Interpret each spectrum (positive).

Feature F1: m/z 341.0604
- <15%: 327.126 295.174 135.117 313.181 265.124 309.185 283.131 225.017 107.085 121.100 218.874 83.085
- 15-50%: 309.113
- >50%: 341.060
Composition C20H14NaO2S+; not identified further. Another ion of the same compound would help confirm this. Elutes at 801 s.

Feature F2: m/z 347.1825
- <15%: 273.109 [C14H18NaO4+] 315.158 229.180 [C13H25O3+] 192.978 161.030 292.122 88.952 285.293 207.051 84.960 95.085 [C7H11+] 333.159 164.985 80.948 287.163 297.140 135.116
- 15-50%: 291.120 [C14H20NaO5+]
- >50%: 347.182 [C18H28NaO5+ (precursor)]
Likely formula C18H28O5 ([M+Na]+, ion C18H28NaO5+). Elutes at 803 s.

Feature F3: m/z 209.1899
- <15%: 162.995 95.086 [C7H11+] 97.065 [C6H9O+] 107.085 [C8H11+] 167.143 [C11H19O+] 109.101 [C8H13+] 102.970 111.080 [C7H11O+] 83.086 [C6H11+] 57.070 [C4H9+] 144.985 121.101 [C9H13+] 85.101 [C6H13+] 191.179 [C14H23+] 93.070 [C7H9+] 69.070 [C5H9+] 59.049 [C3H7O+] 151.147 [C11H19+] 139.111 98.987 177.008 149.132 83.049 85.065 100.958 81.070 97.101 123.117 181.006 154.131 162.958
- 15-50%: 153.127 [C10H17O+] 125.096 [C8H13O+] 135.117 [C10H15+]
- >50%: 209.190 [C14H25O+ (precursor)] 84.960
Composition C14H25O+; not identified further. A better scan would help confirm this. Elutes at 800 s.
Possible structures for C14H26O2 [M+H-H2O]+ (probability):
  2,4,7,9-Tetramethyl-5-decyne-4,7-diol, CC(C)CC(C)(O)C#CC(C)(O)CC(C)C, p=26%
  other, p=74%

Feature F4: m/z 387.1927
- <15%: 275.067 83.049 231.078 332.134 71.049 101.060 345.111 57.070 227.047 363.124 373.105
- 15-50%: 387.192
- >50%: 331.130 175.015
Tentative composition C21H27N2O5+. Elutes at 800 s.

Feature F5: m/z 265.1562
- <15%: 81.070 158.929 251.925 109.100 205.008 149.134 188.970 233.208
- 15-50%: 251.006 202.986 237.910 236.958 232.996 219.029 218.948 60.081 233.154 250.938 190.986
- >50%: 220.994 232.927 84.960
Tentative composition C14H26KO2+. Another ion of the same compound would help confirm this. Elutes at 801 s.

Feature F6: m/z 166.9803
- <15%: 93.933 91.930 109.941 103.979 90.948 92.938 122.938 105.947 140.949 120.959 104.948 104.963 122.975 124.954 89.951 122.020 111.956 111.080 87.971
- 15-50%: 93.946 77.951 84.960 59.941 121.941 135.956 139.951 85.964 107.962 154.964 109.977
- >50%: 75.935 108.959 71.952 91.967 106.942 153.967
Likely inorganic or metal-containing ion. Elutes at 802 s.

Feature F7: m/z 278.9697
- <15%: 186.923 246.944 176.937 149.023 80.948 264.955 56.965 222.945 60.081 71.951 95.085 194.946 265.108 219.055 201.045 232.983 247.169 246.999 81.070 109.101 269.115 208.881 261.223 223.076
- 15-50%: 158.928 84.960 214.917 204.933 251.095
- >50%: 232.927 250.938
Likely inorganic or metal-containing ion. Elutes at 806 s.

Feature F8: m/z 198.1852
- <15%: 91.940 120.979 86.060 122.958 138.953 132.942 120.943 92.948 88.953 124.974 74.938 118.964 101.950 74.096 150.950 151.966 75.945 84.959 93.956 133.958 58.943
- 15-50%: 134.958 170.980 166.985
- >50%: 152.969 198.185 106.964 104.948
Likely inorganic or metal-containing ion. Elutes at 801 s.

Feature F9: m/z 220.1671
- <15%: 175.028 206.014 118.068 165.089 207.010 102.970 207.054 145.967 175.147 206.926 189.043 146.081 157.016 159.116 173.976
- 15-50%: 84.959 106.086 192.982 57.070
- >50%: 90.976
Unassigned. Elutes at 801 s.

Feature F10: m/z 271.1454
- <15%: 57.070 [C4H9+] 224.967 84.960 95.049 147.116 257.906 109.101 158.990 242.905 160.024 242.978 159.043
- 15-50%: 215.083 [C10H16O3P+]
- >50%: 159.020 [C6H8O3P+]
Likely formula C14H23O3P ([M+H]+, ion C14H24O3P+). Class: Benzene and substituted derivatives. Elutes at 800 s.
Possible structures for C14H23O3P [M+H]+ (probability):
  (2,4-ditert-butylphenyl) dihydrogen phosphite, CC(C)(C)c1ccc(OP(O)O)c(C(C)(C)C)c1, p=36%
  other, p=64%

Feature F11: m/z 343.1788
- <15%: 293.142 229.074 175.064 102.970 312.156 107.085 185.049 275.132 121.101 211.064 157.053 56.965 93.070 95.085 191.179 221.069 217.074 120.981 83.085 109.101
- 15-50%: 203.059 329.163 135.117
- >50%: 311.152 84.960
Losses from the precursor: CH4O to 311.152. Elutes at 800 s.

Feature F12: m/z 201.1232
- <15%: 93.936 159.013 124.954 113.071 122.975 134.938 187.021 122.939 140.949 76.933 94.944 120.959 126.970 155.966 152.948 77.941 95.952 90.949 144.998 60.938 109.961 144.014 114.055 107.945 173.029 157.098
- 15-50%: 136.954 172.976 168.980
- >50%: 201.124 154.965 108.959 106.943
Likely inorganic or metal-containing ion. Elutes at 806 s.

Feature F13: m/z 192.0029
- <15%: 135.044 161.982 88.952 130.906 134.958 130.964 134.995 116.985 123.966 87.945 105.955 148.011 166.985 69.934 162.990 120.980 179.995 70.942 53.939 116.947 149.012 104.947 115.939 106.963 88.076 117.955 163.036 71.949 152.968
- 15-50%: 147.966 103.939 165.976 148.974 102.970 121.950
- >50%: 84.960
Likely inorganic or metal-containing ion. Elutes at 803 s.

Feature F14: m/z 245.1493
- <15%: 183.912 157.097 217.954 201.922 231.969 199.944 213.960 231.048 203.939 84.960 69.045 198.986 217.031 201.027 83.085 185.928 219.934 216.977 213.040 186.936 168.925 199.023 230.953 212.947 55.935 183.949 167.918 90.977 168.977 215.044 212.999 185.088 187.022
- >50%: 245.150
No confident match or formula. Elutes at 806 s.

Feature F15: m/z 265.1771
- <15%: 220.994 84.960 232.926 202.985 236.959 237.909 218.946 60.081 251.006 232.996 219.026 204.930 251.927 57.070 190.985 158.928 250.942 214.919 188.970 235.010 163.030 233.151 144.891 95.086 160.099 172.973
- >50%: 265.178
Losses from the precursor: CH4O to 233.151. Elutes at 803 s.

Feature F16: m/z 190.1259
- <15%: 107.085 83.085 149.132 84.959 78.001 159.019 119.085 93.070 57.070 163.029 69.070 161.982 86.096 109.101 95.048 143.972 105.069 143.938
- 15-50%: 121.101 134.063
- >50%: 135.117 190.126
Tentative composition C9H20NOS+. Elutes at 802 s.

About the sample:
Source: Mus musculus
MS platform: Q Exactive HF
Study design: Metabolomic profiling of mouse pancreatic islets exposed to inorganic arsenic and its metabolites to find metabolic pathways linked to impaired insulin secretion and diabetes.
Run details: material: pancreatic islets
Data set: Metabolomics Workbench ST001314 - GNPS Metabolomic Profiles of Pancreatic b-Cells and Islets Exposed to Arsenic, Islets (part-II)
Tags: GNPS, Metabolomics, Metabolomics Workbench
